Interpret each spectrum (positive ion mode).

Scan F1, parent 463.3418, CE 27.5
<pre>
m=57.0708 h=6948 C4H9+
m=67.0549 h=1400 C5H7+
m=69.0707 h=2080 C5H9+
m=81.0706 h=3540 C6H9+
m=83.0133 h=1050 C4H3O2+
m=85.0655 h=4150 C5H9O+
m=93.0705 h=1281 C7H9+
m=95.0861 h=3601 C7H11+
m=107.0862 h=1160 C8H11+
m=109.0653 h=1060 C7H9O+
m=109.1016 h=2271 C8H13+
m=121.1015 h=1200 C9H13+
m=123.0807 h=1050 C8H11O+
m=123.1171 h=1470 C9H15+
m=137.0599 h=1281 C8H9O2+
m=139.0755 h=1600 C8H11O2+
m=167.0704 h=1429 C9H11O3+
m=361.2734 h=1000 C23H37O3+ (loss of C5H10O2)
m=417.3368 h=5259 C27H45O3+ (loss of CH2O2)
m=419.3524 h=1040 C27H47O3+ (loss of CO2)
m=445.3316 h=7129 C28H45O4+ (loss of H2O)
m=463.3418 h=10000 C28H47O5+ (precursor)
</pre>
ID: Likely formula C28H46O5 ([M+H]+, ion C28H47O5+).

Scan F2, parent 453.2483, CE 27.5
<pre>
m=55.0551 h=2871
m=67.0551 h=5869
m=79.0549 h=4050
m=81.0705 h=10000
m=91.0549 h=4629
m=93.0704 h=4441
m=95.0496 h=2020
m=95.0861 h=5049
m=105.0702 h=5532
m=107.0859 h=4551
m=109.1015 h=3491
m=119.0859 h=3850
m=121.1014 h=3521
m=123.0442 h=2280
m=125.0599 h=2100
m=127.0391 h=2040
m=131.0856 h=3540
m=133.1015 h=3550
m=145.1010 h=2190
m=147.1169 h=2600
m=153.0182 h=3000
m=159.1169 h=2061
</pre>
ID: Low-mass fragments fit 159.1169 C12H15+, 153.0182 C7H5O4+, 147.1169 C11H15+, 133.1015 C10H13+, 131.0856 C10H11+, 127.0391 C6H7O3+, 125.0599 C7H9O2+, 123.0442 C7H7O2+, 121.1014 C9H13+, 119.0859 C9H11+, 109.1015 C8H13+, 107.0859 C8H11+, 105.0702 C8H9+, 95.0861 C7H11+, 95.0496 C6H7O+, 93.0704 C7H9+.

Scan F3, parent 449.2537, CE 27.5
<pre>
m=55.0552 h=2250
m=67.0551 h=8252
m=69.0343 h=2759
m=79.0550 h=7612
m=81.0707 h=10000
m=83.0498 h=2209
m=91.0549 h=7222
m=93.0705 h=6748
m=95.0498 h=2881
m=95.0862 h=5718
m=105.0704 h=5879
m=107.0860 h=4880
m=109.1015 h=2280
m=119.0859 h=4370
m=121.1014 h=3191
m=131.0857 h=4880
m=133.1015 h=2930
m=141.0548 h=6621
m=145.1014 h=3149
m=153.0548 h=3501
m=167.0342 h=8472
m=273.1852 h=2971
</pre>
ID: Low-mass fragments fit 153.0548 C8H9O3+, 145.1014 C11H13+, 141.0548 C7H9O3+, 133.1015 C10H13+, 131.0857 C10H11+, 121.1014 C9H13+, 119.0859 C9H11+, 109.1015 C8H13+, 107.0860 C8H11+, 105.0704 C8H9+, 95.0862 C7H11+.

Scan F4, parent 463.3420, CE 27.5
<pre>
m=55.0552 h=2111 C4H7+
m=57.0707 h=1450 C4H9+
m=67.0551 h=3081 C5H7+
m=69.0707 h=3120 C5H9+
m=79.0547 h=1760 C6H7+
m=81.0707 h=5332 C6H9+
m=83.0863 h=1290 C6H11+
m=93.0705 h=1630 C7H9+
m=95.0861 h=4121 C7H11+
m=107.0860 h=1120 C8H11+
m=109.1016 h=3101 C8H13+
m=121.0655 h=960 C8H9O+
m=123.1172 h=1541 C9H15+
m=151.0756 h=1331 C9H11O2+
m=164.0836 h=2469 C10H12O2+•
m=165.0912 h=7319 C10H13O2+
m=166.0948 h=3711
m=167.0707 h=7749 C9H11O3+
m=169.0862 h=1520 C9H13O3+
m=389.2691 h=5488 C24H37O4+ (loss of C4H10O)
m=427.3197 h=1670
m=445.3661 h=10000
</pre>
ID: Tentative composition C28H47O5+.
Possible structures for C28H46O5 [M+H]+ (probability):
  CCCCCCCCC=CCCCCCCCCC=C1CC(C=CC(=O)OC)(CO)OC1=O 10%
  not listed 90%

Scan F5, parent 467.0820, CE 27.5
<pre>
m=69.0343 h=350
m=79.0185 h=550 C5H3O+
m=95.0245 h=1000
m=97.0289 h=620 C5H5O2+
m=113.0349 h=4290
m=127.0392 h=830 C6H7O3+
m=143.0340 h=740 C6H7O4+
m=153.0183 h=10000 C7H5O4+
m=239.0662 h=1770
m=257.0769 h=320
</pre>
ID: [M+H-H2O]+ of C20H20O14; a weak lead is O=C(OCC1OC(OC(=O)c2cc(O)c(O)c(O)c2)C(O)C(O)C1O)c1cc(O)c(O)c(O)c1 or something close to it.
Possible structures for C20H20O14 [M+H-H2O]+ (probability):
  Hamamelitannin, O=C(OCC1OC(O)C(O)(COC(=O)c2cc(O)c(O)c(O)c2)C1O)c1cc(O)c(O)c(O)c1 10%
  O=C(OCC1OC(O)C(OC(=O)c2cc(O)c(O)c(O)c2)C(O)C1O)c1cc(O)c(O)c(O)c1 9%
  O=C(OCC1OC(OC(=O)c2cc(O)c(O)c(O)c2)C(O)C(O)C1O)c1cc(O)c(O)c(O)c1 8%
  O=CC(O)C(O)C(OC(=O)c1cc(O)c(O)c(O)c1)C(O)COC(=O)c1cc(O)c(O)c(O)c1 6%
  O=C(OCC1OC(O)C(O)C(OC(=O)c2cc(O)c(O)c(O)c2)C1O)c1cc(O)c(O)c(O)c1 4%
  not listed 63%

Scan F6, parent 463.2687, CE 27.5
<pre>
m=55.0551 h=2771 C4H7+
m=67.0551 h=8320 C5H7+
m=69.0343 h=2419 C4H5O+
m=69.0707 h=2561 C5H9+
m=79.0549 h=7300 C6H7+
m=81.0706 h=10000 C6H9+
m=91.0548 h=6929 C7H7+
m=93.0705 h=7471 C7H9+
m=95.0496 h=2520 C6H7O+
m=95.0862 h=4399 C7H11+
m=105.0703 h=3979 C8H9+
m=107.0860 h=4441 C8H11+
m=117.0702 h=2190 C9H9+
m=119.0859 h=3799 C9H11+
m=121.1014 h=2971 C9H13+
m=131.0856 h=3669 C10H11+
m=133.1013 h=3049 C10H13+
m=145.1014 h=2759 C11H13+
m=155.0704 h=7280 C8H11O3+
m=167.0707 h=2791 C9H11O3+
m=181.0496 h=5430 C9H9O4+
m=273.1854 h=2639 C18H25O2+ (loss of C8H14O5)
</pre>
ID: Tentative composition C26H39O7+. This spectrum alone may not be enough to confirm it.

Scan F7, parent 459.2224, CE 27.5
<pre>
m=55.0551 h=590 C4H7+
m=67.0551 h=570 C5H7+
m=73.0655 h=480 C4H9O+
m=79.0549 h=540 C6H7+
m=81.0342 h=660 C5H5O+
m=81.0705 h=600 C6H9+
m=85.0291 h=680 C4H5O2+
m=91.0548 h=550 C7H7+
m=93.0704 h=710 C7H9+
m=105.0704 h=790 C8H9+
m=107.0860 h=2739 C8H11+
m=119.0857 h=620 C9H11+
m=121.1014 h=650 C9H13+
m=133.1013 h=1520 C10H13+
m=149.0963 h=480 C10H13O+
m=151.1118 h=680 C10H15O+
m=161.0962 h=600 C11H13O+
m=167.1068 h=960 C10H15O2+
m=179.1068 h=1331 C11H15O2+
m=197.1174 h=10000 C11H17O3+
m=359.1705 h=730 C17H27O8+ (loss of C5H8O2)
m=367.2268 h=460
</pre>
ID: Likely formula C22H34O10 ([M+H]+, ion C22H35O10+).

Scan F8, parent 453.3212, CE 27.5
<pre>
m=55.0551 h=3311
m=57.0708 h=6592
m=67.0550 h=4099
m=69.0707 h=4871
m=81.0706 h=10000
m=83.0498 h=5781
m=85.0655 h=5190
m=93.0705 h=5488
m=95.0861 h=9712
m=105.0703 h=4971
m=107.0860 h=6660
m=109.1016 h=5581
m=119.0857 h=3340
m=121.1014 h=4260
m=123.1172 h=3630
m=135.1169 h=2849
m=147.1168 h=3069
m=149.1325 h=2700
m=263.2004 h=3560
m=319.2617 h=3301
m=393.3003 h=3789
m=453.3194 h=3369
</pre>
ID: Precursor loses C2H4O2 to 393.3003. Low-mass fragments fit 149.1325 C11H17+, 147.1168 C11H15+, 135.1169 C10H15+, 123.1172 C9H15+, 121.1014 C9H13+, 119.0857 C9H11+, 109.1016 C8H13+, 107.0860 C8H11+, 105.0703 C8H9+, 95.0861 C7H11+, 93.0705 C7H9+.

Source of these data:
Organism listed for the study: Syzygium hancei
MS platform: Q Exactive
Study: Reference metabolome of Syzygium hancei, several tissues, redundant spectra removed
